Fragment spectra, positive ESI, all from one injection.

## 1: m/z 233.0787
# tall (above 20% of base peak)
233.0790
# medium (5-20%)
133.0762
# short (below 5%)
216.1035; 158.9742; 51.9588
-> Tentative composition C11H14NaO4+. A better scan would help confirm this. Retention 60 s.

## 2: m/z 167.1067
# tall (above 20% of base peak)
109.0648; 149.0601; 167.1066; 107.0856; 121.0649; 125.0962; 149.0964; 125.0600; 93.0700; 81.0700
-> Ion C10H15O2+, likely [M+H]+ of C10H14O2; structure open. (p = 0.83). Retention 62 s.
Peaks: 81.0700 C6H9+; 93.0700 C7H9+; 107.0856 C8H11+; 109.0648 C7H9O+; 121.0649 C8H9O+; 125.0600 C7H9O2+; 125.0962 C8H13O+; 149.0964 C10H13O+; 167.1066 C10H15O2+ precursor

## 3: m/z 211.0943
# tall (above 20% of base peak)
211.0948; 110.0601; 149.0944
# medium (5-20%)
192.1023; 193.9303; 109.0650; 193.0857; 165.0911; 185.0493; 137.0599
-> Tentative composition C9H16NaO4+. This ion alone may not settle the call. Retention 62 s.

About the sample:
Species: Homo sapiens
Instrument: Q Exactive
Sample metadata: material: feces; swab type: S2; extract: 50% methanol; method: C18 RP-UHPLC Q Exactive positive
Study: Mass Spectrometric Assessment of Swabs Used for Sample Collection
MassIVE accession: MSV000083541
